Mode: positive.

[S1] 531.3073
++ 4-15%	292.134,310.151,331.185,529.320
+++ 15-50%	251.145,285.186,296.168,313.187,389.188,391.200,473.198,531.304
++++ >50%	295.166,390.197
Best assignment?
Best ion formula, uncertain: C29H43N2O7+. This ion alone may not settle the call. Elutes at 5.6 min.
Peak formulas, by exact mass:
- m/z 531.304 C29H43N2O7+ (precursor)
- m/z 331.185 C15H27N2O6+
- m/z 292.134 C19H18NO2+
- m/z 285.186 C19H25O2+
- m/z 251.145 C18H19O+

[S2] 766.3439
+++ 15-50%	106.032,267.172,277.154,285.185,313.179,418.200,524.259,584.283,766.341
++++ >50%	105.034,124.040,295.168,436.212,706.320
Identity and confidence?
Losses from the precursor: C2H4O2 to 706.320. No formula scored well. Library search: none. Elutes at 5.5 min.

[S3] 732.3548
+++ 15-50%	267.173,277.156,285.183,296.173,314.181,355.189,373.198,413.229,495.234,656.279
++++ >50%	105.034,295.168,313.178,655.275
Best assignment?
C38H54NO13+; most likely C38H50O13 as [M+NH4]+. No structure assigned. This scan alone may not settle the call. Elutes at 5.6 min.
Peak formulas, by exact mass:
- m/z 655.275 C35H43O12+ (C3H11NO lost)
- m/z 495.234 C29H35O7+
- m/z 413.229 C25H33O5+
- m/z 355.189 C22H27O4+
- m/z 313.178 C20H25O3+
- m/z 295.168 C20H23O2+
- m/z 285.183 C19H25O2+
- m/z 277.156 C20H21O+
- m/z 267.173 C19H23O+
- m/z 105.034 C7H5O+

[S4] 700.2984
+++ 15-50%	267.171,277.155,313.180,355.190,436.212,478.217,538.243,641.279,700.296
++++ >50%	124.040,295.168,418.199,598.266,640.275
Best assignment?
Best ion formula, uncertain: C36H46NO13+. Elutes at 5.7 min.
Peak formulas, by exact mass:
- m/z 700.296 C36H46NO13+ (precursor)
- m/z 640.275 C34H42NO11+ (C2H4O2 lost)
- m/z 598.266 C32H40NO10+ (C4H6O3 lost)
- m/z 538.243 C30H36NO8+ (C6H10O5 lost)
- m/z 478.217 C28H32NO6+
- m/z 418.199 C26H28NO4+
- m/z 355.190 C22H27O4+
- m/z 313.180 C20H25O3+
- m/z 295.168 C20H23O2+
- m/z 277.155 C20H21O+
- m/z 267.171 C19H23O+
- m/z 124.040 C6H6NO2+

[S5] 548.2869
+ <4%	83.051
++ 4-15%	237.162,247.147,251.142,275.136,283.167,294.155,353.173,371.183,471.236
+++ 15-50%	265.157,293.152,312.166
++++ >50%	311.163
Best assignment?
C29H42NO9+; most likely C29H38O9 as [M+NH4]+. No structure assigned. This scan alone may not settle the call. Elutes at 5.7 min.
Candidates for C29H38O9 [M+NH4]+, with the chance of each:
- CC=C(C)C(=O)OC1C(OC(C)=O)C(C)=CC23OC2(CC(C)C3=O)C(=O)C(C)C(OC(C)=O)C2C1C2(C)C 0.24
- not listed 0.76
Peak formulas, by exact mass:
- m/z 471.236 C27H35O7+ (C2H7NO2 lost)
- m/z 371.183 C22H27O5+ (C7H15NO4 lost)
- m/z 353.173 C22H25O4+ (C7H17NO5 lost)
- m/z 311.163 C20H23O3+
- m/z 293.152 C20H21O2+
- m/z 283.167 C19H23O2+
- m/z 265.157 C19H21O+
- m/z 251.142 C18H19O+
- m/z 247.147 C19H19+
- m/z 237.162 C18H21+

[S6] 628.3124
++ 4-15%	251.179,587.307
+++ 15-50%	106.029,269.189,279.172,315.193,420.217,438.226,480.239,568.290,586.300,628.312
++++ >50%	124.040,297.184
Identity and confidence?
[M+H]+ of C34H45NO10; a weak lead is C=C1CC(OC(C)=O)C(OC(=O)c2cccnc2)C(C)(C)C=CC(C)C(=O)C2(OC(C)=O)CC(C)C(OC(=O)C(C)C)C2C1O or something close to it. Elutes at 5.4 min.
Peak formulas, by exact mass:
- m/z 628.312 C34H46NO10+ (precursor)
- m/z 586.300 C32H44NO9+ (C2H2O lost)
- m/z 568.290 C32H42NO8+ (C2H4O2 lost)
- m/z 480.239 C28H34NO6+ (C6H12O4 lost)
- m/z 438.226 C26H32NO5+ (C8H14O5 lost)
- m/z 420.217 C26H30NO4+
- m/z 315.193 C20H27O3+
- m/z 297.184 C20H25O2+
- m/z 279.172 C20H23O+
- m/z 269.189 C19H25O+
- m/z 251.179 C19H23+
- m/z 124.040 C6H6NO2+
- m/z 106.029 C6H4NO+

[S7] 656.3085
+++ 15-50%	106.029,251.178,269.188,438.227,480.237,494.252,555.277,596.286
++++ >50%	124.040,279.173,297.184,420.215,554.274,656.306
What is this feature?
C35H46NO11+; most likely C35H45NO11 as [M+H]+. No structure assigned. Elutes at 5.7 min.
Candidates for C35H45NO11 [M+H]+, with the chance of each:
- C=C1CC(OC(C)=O)C(OC(=O)c2cccnc2)C(C)(C)C=CC(C)C(=O)C2(OC(C)=O)CC(C)C(OC(=O)CC)C2C1OC(C)=O 0.36
- not listed 0.64
Peak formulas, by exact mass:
- m/z 656.306 C35H46NO11+ (precursor)
- m/z 596.286 C33H42NO9+ (C2H4O2 lost)
- m/z 554.274 C31H40NO8+ (C4H6O3 lost)
- m/z 494.252 C29H36NO6+ (C6H10O5 lost)
- m/z 480.237 C28H34NO6+ (C7H12O5 lost)
- m/z 438.227 C26H32NO5+
- m/z 420.215 C26H30NO4+
- m/z 297.184 C20H25O2+
- m/z 279.173 C20H23O+
- m/z 269.188 C19H25O+
- m/z 251.178 C19H23+
- m/z 124.040 C6H6NO2+
- m/z 106.029 C6H4NO+

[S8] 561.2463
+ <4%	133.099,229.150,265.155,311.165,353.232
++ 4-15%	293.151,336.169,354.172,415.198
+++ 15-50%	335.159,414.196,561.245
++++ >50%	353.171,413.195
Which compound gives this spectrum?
Best ion formula, uncertain: C31H38NaO8+. Elutes at 5.5 min.
Peak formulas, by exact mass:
- m/z 561.245 C31H38NaO8+ (precursor)
- m/z 335.159 C20H24NaO3+

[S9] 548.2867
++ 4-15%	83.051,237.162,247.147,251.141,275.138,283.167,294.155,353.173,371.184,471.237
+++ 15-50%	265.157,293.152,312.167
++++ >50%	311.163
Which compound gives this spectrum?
C29H42NO9+; most likely C29H38O9 as [M+NH4]+. No structure assigned. This scan alone may not settle the call. Elutes at 5.7 min.
Candidates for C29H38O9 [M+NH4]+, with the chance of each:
- CC=C(C)C(=O)OC1C(OC(C)=O)C(C)=CC23OC2(CC(C)C3=O)C(=O)C(C)C(OC(C)=O)C2C1C2(C)C 0.24
- not listed 0.76
Peak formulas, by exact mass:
- m/z 471.237 C27H35O7+ (C2H7NO2 lost)
- m/z 371.184 C22H27O5+ (C7H15NO4 lost)
- m/z 353.173 C22H25O4+ (C7H17NO5 lost)
- m/z 311.163 C20H23O3+
- m/z 293.152 C20H21O2+
- m/z 283.167 C19H23O2+
- m/z 265.157 C19H21O+
- m/z 251.141 C18H19O+
- m/z 247.147 C19H19+
- m/z 237.162 C18H21+

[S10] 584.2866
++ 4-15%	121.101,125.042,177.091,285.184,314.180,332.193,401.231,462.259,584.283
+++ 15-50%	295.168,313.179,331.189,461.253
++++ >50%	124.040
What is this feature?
[M+H]+ of C32H41NO9; a weak lead is CC(=O)OC(CC1=CC(=O)OC1)C1(C)C2CCC=C(C)C2(C)C(OC(=O)c2cccnc2)C(OC(=O)C(C)C)C1(C)O or something close to it. Class: Prenol lipids. Elutes at 5.5 min.
Candidates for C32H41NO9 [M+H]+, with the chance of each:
- CC(=O)OC(CC1=CC(=O)OC1)C1(C)C2CCC=C(C)C2(C)C(OC(=O)c2cccnc2)C(OC(=O)C(C)C)C1(C)O 0.22
- not listed 0.78
Peak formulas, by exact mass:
- m/z 584.283 C32H42NO9+ (precursor)
- m/z 461.253 C26H37O7+ (C6H5NO2 lost)
- m/z 401.231 C24H33O5+ (C8H9NO4 lost)
- m/z 331.189 C20H27O4+
- m/z 313.179 C20H25O3+
- m/z 295.168 C20H23O2+
- m/z 285.184 C19H25O2+
- m/z 177.091 C11H13O2+
- m/z 124.040 C6H6NO2+
- m/z 121.101 C9H13+

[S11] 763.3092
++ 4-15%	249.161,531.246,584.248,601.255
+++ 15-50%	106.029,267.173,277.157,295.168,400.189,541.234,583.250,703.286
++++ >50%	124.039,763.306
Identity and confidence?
Best ion formula, uncertain: C40H47N2O13+. Elutes at 5.5 min.
Peak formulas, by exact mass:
- m/z 763.306 C40H47N2O13+ (precursor)
- m/z 703.286 C38H43N2O11+ (C2H4O2 lost)
- m/z 400.189 C26H26NO3+
- m/z 267.173 C19H23O+
- m/z 124.039 C6H6NO2+
- m/z 106.029 C6H4NO+

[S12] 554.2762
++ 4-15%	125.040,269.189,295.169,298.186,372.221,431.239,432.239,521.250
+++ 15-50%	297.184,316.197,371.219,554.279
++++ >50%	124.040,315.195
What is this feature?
Best ion formula, uncertain: C31H40NO8+. Elutes at 5.5 min.
Peak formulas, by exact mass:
- m/z 554.279 C31H40NO8+ (precursor)
- m/z 432.239 C24H34NO6+ (C7H6O2 lost)
- m/z 431.239 C25H35O6+ (C6H5NO2 lost)
- m/z 371.219 C23H31O4+ (C8H9NO4 lost)
- m/z 315.195 C20H27O3+
- m/z 297.184 C20H25O2+
- m/z 295.169 C20H23O2+
- m/z 269.189 C19H25O+
- m/z 124.040 C6H6NO2+

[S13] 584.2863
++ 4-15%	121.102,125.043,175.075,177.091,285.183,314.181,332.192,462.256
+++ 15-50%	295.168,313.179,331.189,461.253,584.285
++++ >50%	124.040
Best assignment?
[M+H]+ of C32H41NO9; a weak lead is CC(=O)OC(CC1=CC(=O)OC1)C1(C)C2CCC=C(C)C2(C)C(OC(=O)c2cccnc2)C(OC(=O)C(C)C)C1(C)O or something close to it. Class: Prenol lipids. Elutes at 5.5 min.
Candidates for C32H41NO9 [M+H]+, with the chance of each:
- CC(=O)OC(CC1=CC(=O)OC1)C1(C)C2CCC=C(C)C2(C)C(OC(=O)c2cccnc2)C(OC(=O)C(C)C)C1(C)O 0.22
- not listed 0.78
Peak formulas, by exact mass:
- m/z 584.285 C32H42NO9+ (precursor)
- m/z 461.253 C26H37O7+ (C6H5NO2 lost)
- m/z 331.189 C20H27O4+
- m/z 313.179 C20H25O3+
- m/z 295.168 C20H23O2+
- m/z 285.183 C19H25O2+
- m/z 177.091 C11H13O2+
- m/z 175.075 C11H11O2+
- m/z 124.040 C6H6NO2+
- m/z 121.102 C9H13+

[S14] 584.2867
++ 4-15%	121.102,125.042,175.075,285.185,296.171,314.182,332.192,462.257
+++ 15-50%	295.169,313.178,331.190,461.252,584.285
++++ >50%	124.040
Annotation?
[M+H]+ of C32H41NO9; a weak lead is CC(=O)OC(CC1=CC(=O)OC1)C1(C)C2CCC=C(C)C2(C)C(OC(=O)c2cccnc2)C(OC(=O)C(C)C)C1(C)O or something close to it. Class: Prenol lipids. Elutes at 5.4 min.
Candidates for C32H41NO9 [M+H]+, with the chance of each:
- CC(=O)OC(CC1=CC(=O)OC1)C1(C)C2CCC=C(C)C2(C)C(OC(=O)c2cccnc2)C(OC(=O)C(C)C)C1(C)O 0.22
- not listed 0.78
Peak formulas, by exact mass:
- m/z 584.285 C32H42NO9+ (precursor)
- m/z 461.252 C26H37O7+ (C6H5NO2 lost)
- m/z 331.190 C20H27O4+
- m/z 313.178 C20H25O3+
- m/z 295.169 C20H23O2+
- m/z 285.185 C19H25O2+
- m/z 175.075 C11H11O2+
- m/z 124.040 C6H6NO2+
- m/z 121.102 C9H13+

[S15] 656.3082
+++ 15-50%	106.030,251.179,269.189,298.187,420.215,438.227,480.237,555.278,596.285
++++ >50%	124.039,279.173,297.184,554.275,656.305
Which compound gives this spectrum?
C35H46NO11+; most likely C35H45NO11 as [M+H]+. No structure assigned. Elutes at 5.6 min.
Candidates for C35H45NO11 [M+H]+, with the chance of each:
- C=C1CC(OC(C)=O)C(OC(=O)c2cccnc2)C(C)(C)C=CC(C)C(=O)C2(OC(C)=O)CC(C)C(OC(=O)CC)C2C1OC(C)=O 0.36
- not listed 0.64
Peak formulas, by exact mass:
- m/z 656.305 C35H46NO11+ (precursor)
- m/z 596.285 C33H42NO9+ (C2H4O2 lost)
- m/z 554.275 C31H40NO8+ (C4H6O3 lost)
- m/z 420.215 C26H30NO4+
- m/z 297.184 C20H25O2+
- m/z 279.173 C20H23O+
- m/z 269.189 C19H25O+
- m/z 251.179 C19H23+
- m/z 124.039 C6H6NO2+
- m/z 106.030 C6H4NO+

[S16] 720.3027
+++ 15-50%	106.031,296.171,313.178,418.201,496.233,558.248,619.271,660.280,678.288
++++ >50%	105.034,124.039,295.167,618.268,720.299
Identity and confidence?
C39H46NO12+; most likely C39H45NO12 as [M+H]+. No structure assigned. Elutes at 5.3 min.
Peak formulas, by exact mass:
- m/z 720.299 C39H46NO12+ (precursor)
- m/z 678.288 C37H44NO11+ (C2H2O lost)
- m/z 660.280 C37H42NO10+ (C2H4O2 lost)
- m/z 618.268 C35H40NO9+ (C4H6O3 lost)
- m/z 558.248 C33H36NO7+ (C6H10O5 lost)
- m/z 313.178 C20H25O3+
- m/z 295.167 C20H23O2+
- m/z 124.039 C6H6NO2+
- m/z 105.034 C7H5O+

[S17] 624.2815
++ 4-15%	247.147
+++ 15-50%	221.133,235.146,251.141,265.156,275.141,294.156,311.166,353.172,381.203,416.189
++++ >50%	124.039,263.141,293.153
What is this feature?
[M+H]+ of C34H41NO10; a weak lead is C=C(C)C1C=CC(OC(=O)c2cccnc2)C23COC(C)(C(=O)C4(OC(C)=O)CC(C)C(OC(=O)CC)C4C2OC(=O)CC)C13 or something close to it. Elutes at 5.6 min.
Candidates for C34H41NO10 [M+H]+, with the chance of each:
- C=C(C)C1C=CC(OC(=O)c2cccnc2)C23COC(C)(C(=O)C4(OC(C)=O)CC(C)C(OC(=O)CC)C4C2OC(=O)CC)C13 0.08
- C=C(C)C1C=CC(OC(=O)c2ccccn2)C23COC(C)(C(=O)C4(OC(C)=O)CC(C)C(OC(=O)CC)C4C2OC(=O)CC)C13 0.06
- not listed 0.86
Peak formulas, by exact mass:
- m/z 381.203 C24H29O4+
- m/z 353.172 C22H25O4+
- m/z 311.166 C20H23O3+
- m/z 293.153 C20H21O2+
- m/z 275.141 C20H19O+
- m/z 265.156 C19H21O+
- m/z 263.141 C19H19O+
- m/z 251.141 C18H19O+
- m/z 247.147 C19H19+
- m/z 235.146 C18H19+
- m/z 221.133 C17H17+
- m/z 124.039 C6H6NO2+

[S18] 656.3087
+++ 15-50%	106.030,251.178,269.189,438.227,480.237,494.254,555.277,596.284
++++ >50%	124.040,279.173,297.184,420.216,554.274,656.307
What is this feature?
C35H46NO11+; most likely C35H45NO11 as [M+H]+. No structure assigned. Elutes at 5.7 min.
Candidates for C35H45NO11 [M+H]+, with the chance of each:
- C=C1CC(OC(C)=O)C(OC(=O)c2cccnc2)C(C)(C)C=CC(C)C(=O)C2(OC(C)=O)CC(C)C(OC(=O)CC)C2C1OC(C)=O 0.36
- not listed 0.64
Peak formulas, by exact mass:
- m/z 656.307 C35H46NO11+ (precursor)
- m/z 596.284 C33H42NO9+ (C2H4O2 lost)
- m/z 554.274 C31H40NO8+ (C4H6O3 lost)
- m/z 494.254 C29H36NO6+ (C6H10O5 lost)
- m/z 480.237 C28H34NO6+ (C7H12O5 lost)
- m/z 420.216 C26H30NO4+
- m/z 297.184 C20H25O2+
- m/z 279.173 C20H23O+
- m/z 269.189 C19H25O+
- m/z 251.178 C19H23+
- m/z 124.040 C6H6NO2+
- m/z 106.030 C6H4NO+

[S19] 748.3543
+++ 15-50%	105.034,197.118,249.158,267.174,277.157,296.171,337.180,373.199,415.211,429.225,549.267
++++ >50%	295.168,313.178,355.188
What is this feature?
C38H54NO14+; most likely C38H50O14 as [M+NH4]+. No structure assigned. Elutes at 5.6 min.
Peak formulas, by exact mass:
- m/z 549.267 C29H41O10+ (C9H13NO4 lost)
- m/z 429.225 C25H33O6+
- m/z 415.211 C24H31O6+
- m/z 373.199 C22H29O5+
- m/z 355.188 C22H27O4+
- m/z 337.180 C22H25O3+
- m/z 313.178 C20H25O3+
- m/z 295.168 C20H23O2+
- m/z 277.157 C20H21O+
- m/z 267.174 C19H23O+
- m/z 197.118 C11H17O3+
- m/z 105.034 C7H5O+

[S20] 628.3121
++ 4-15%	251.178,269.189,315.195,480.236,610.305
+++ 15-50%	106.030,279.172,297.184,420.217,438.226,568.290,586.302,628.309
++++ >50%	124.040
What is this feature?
[M+H]+ of C34H45NO10; a weak lead is C=C1CC(OC(C)=O)C(OC(=O)c2cccnc2)C(C)(C)C=CC(C)C(=O)C2(OC(C)=O)CC(C)C(OC(=O)C(C)C)C2C1O or something close to it. Elutes at 5.4 min.
Peak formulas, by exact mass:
- m/z 628.309 C34H46NO10+ (precursor)
- m/z 610.305 C34H44NO9+ (H2O lost)
- m/z 586.302 C32H44NO9+ (C2H2O lost)
- m/z 568.290 C32H42NO8+ (C2H4O2 lost)
- m/z 480.236 C28H34NO6+ (C6H12O4 lost)
- m/z 438.226 C26H32NO5+ (C8H14O5 lost)
- m/z 315.195 C20H27O3+
- m/z 297.184 C20H25O2+
- m/z 279.172 C20H23O+
- m/z 269.189 C19H25O+
- m/z 251.178 C19H23+
- m/z 124.040 C6H6NO2+
- m/z 106.030 C6H4NO+

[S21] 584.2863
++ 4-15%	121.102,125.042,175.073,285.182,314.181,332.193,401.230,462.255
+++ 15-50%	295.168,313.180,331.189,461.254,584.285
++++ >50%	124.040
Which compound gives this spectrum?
[M+H]+ of C32H41NO9; a weak lead is CC(=O)OC(CC1=CC(=O)OC1)C1(C)C2CCC=C(C)C2(C)C(OC(=O)c2cccnc2)C(OC(=O)C(C)C)C1(C)O or something close to it. Class: Prenol lipids. Elutes at 5.5 min.
Candidates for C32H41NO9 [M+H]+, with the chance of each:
- CC(=O)OC(CC1=CC(=O)OC1)C1(C)C2CCC=C(C)C2(C)C(OC(=O)c2cccnc2)C(OC(=O)C(C)C)C1(C)O 0.22
- not listed 0.78
Peak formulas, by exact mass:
- m/z 584.285 C32H42NO9+ (precursor)
- m/z 461.254 C26H37O7+ (C6H5NO2 lost)
- m/z 331.189 C20H27O4+
- m/z 313.180 C20H25O3+
- m/z 295.168 C20H23O2+
- m/z 285.182 C19H25O2+
- m/z 175.073 C11H11O2+
- m/z 124.040 C6H6NO2+
- m/z 121.102 C9H13+

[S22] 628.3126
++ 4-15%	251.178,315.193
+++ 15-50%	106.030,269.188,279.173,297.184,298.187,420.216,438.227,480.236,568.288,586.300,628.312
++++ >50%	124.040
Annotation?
[M+H]+ of C34H45NO10; a weak lead is C=C1CC(OC(C)=O)C(OC(=O)c2cccnc2)C(C)(C)C=CC(C)C(=O)C2(OC(C)=O)CC(C)C(OC(=O)C(C)C)C2C1O or something close to it. Elutes at 5.4 min.
Peak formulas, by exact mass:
- m/z 628.312 C34H46NO10+ (precursor)
- m/z 586.300 C32H44NO9+ (C2H2O lost)
- m/z 568.288 C32H42NO8+ (C2H4O2 lost)
- m/z 480.236 C28H34NO6+ (C6H12O4 lost)
- m/z 438.227 C26H32NO5+ (C8H14O5 lost)
- m/z 420.216 C26H30NO4+
- m/z 315.193 C20H27O3+
- m/z 297.184 C20H25O2+
- m/z 279.173 C20H23O+
- m/z 269.188 C19H25O+
- m/z 251.178 C19H23+
- m/z 124.040 C6H6NO2+
- m/z 106.030 C6H4NO+

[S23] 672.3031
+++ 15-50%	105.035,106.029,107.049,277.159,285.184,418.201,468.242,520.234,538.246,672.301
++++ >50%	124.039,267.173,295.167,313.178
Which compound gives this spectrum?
C35H46NO12+; most likely C35H45NO12 as [M+H]+. No structure assigned. Elutes at 5.4 min.
Peak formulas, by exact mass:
- m/z 672.301 C35H46NO12+ (precursor)
- m/z 538.246 C30H36NO8+ (C5H10O4 lost)
- m/z 418.201 C26H28NO4+
- m/z 313.178 C20H25O3+
- m/z 295.167 C20H23O2+
- m/z 285.184 C19H25O2+
- m/z 277.159 C20H21O+
- m/z 267.173 C19H23O+
- m/z 124.039 C6H6NO2+
- m/z 107.049 C7H7O+
- m/z 106.029 C6H4NO+
- m/z 105.035 C7H5O+

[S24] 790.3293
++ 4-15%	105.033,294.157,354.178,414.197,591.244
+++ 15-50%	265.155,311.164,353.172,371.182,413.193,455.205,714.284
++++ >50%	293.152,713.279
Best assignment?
[M+NH4]+ of C39H48O16; a weak lead is CC(=O)OCC(=O)OC1C2C(OC(=O)c3ccccc3)C(C)CC2(O)C(OC(C)=O)C2(C)C3C(CC1(OC(C)=O)C2OC(C)=O)C(=O)C(C)(C)C3OC(C)=O or something close to it. Elutes at 5.7 min.
Candidates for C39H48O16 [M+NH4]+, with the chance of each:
- CC(=O)OCC(=O)OC1C2C(OC(=O)c3ccccc3)C(C)CC2(O)C(OC(C)=O)C2(C)C3C(CC1(OC(C)=O)C2OC(C)=O)C(=O)C(C)(C)C3OC(C)=O 0.23
- not listed 0.77
Peak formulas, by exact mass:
- m/z 713.279 C37H45O14+ (C2H7NO2 lost)
- m/z 591.244 C30H39O12+ (C9H13NO4 lost)
- m/z 455.205 C26H31O7+
- m/z 353.172 C22H25O4+
- m/z 311.164 C20H23O3+
- m/z 293.152 C20H21O2+
- m/z 265.155 C19H21O+
- m/z 105.033 C7H5O+

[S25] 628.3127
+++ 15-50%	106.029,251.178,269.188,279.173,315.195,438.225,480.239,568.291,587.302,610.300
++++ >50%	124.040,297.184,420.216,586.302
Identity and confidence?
[M+H]+ of C34H45NO10; a weak lead is C=C1CC(OC(C)=O)C(OC(=O)c2cccnc2)C(C)(C)C=CC(C)C(=O)C2(OC(C)=O)CC(C)C(OC(=O)C(C)C)C2C1O or something close to it. Elutes at 5.5 min.
Peak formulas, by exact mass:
- m/z 610.300 C34H44NO9+ (H2O lost)
- m/z 586.302 C32H44NO9+ (C2H2O lost)
- m/z 568.291 C32H42NO8+ (C2H4O2 lost)
- m/z 480.239 C28H34NO6+ (C6H12O4 lost)
- m/z 438.225 C26H32NO5+ (C8H14O5 lost)
- m/z 420.216 C26H30NO4+
- m/z 315.195 C20H27O3+
- m/z 297.184 C20H25O2+
- m/z 279.173 C20H23O+
- m/z 269.188 C19H25O+
- m/z 251.178 C19H23+
- m/z 124.040 C6H6NO2+
- m/z 106.029 C6H4NO+

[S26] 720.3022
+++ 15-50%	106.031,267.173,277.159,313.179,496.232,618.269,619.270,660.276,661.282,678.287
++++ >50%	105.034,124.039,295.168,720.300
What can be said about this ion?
C39H46NO12+; most likely C39H45NO12 as [M+H]+. No structure assigned. Elutes at 5.3 min.
Peak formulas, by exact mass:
- m/z 720.300 C39H46NO12+ (precursor)
- m/z 678.287 C37H44NO11+ (C2H2O lost)
- m/z 660.276 C37H42NO10+ (C2H4O2 lost)
- m/z 618.269 C35H40NO9+ (C4H6O3 lost)
- m/z 313.179 C20H25O3+
- m/z 295.168 C20H23O2+
- m/z 277.159 C20H21O+
- m/z 267.173 C19H23O+
- m/z 124.039 C6H6NO2+
- m/z 105.034 C7H5O+

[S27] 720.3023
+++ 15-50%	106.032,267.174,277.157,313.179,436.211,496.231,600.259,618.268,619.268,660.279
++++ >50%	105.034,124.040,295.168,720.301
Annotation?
C39H46NO12+; most likely C39H45NO12 as [M+H]+. No structure assigned. Elutes at 5.3 min.
Peak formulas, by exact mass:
- m/z 720.301 C39H46NO12+ (precursor)
- m/z 660.279 C37H42NO10+ (C2H4O2 lost)
- m/z 618.268 C35H40NO9+ (C4H6O3 lost)
- m/z 600.259 C35H38NO8+ (C4H8O4 lost)
- m/z 496.231 C28H34NO7+
- m/z 436.211 C26H30NO5+
- m/z 313.179 C20H25O3+
- m/z 295.168 C20H23O2+
- m/z 277.157 C20H21O+
- m/z 267.174 C19H23O+
- m/z 124.040 C6H6NO2+
- m/z 105.034 C7H5O+

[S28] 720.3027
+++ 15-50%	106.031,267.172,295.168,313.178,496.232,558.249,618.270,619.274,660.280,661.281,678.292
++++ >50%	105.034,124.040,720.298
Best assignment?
C39H46NO12+; most likely C39H45NO12 as [M+H]+. No structure assigned. Elutes at 5.3 min.
Peak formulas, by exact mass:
- m/z 720.298 C39H46NO12+ (precursor)
- m/z 678.292 C37H44NO11+ (C2H2O lost)
- m/z 660.280 C37H42NO10+ (C2H4O2 lost)
- m/z 618.270 C35H40NO9+ (C4H6O3 lost)
- m/z 558.249 C33H36NO7+ (C6H10O5 lost)
- m/z 313.178 C20H25O3+
- m/z 295.168 C20H23O2+
- m/z 267.172 C19H23O+
- m/z 124.040 C6H6NO2+
- m/z 105.034 C7H5O+

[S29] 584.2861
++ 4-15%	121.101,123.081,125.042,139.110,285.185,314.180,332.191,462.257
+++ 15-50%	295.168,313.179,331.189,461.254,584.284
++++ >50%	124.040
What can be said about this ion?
[M+H]+ of C32H41NO9; a weak lead is CC(=O)OC(CC1=CC(=O)OC1)C1(C)C2CCC=C(C)C2(C)C(OC(=O)c2cccnc2)C(OC(=O)C(C)C)C1(C)O or something close to it. Class: Prenol lipids. Elutes at 5.4 min.
Candidates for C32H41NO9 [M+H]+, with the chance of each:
- CC(=O)OC(CC1=CC(=O)OC1)C1(C)C2CCC=C(C)C2(C)C(OC(=O)c2cccnc2)C(OC(=O)C(C)C)C1(C)O 0.22
- not listed 0.78
Peak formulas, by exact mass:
- m/z 584.284 C32H42NO9+ (precursor)
- m/z 461.254 C26H37O7+ (C6H5NO2 lost)
- m/z 331.189 C20H27O4+
- m/z 313.179 C20H25O3+
- m/z 295.168 C20H23O2+
- m/z 285.185 C19H25O2+
- m/z 139.110 C9H15O+
- m/z 124.040 C6H6NO2+
- m/z 123.081 C8H11O+
- m/z 121.101 C9H13+

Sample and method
Mass spectrometer: Maxis II q-TOF
Preparation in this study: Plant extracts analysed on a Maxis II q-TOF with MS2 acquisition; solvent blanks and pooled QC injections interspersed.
Sample metadata: run type: pooled QC
Project: Various plant parts
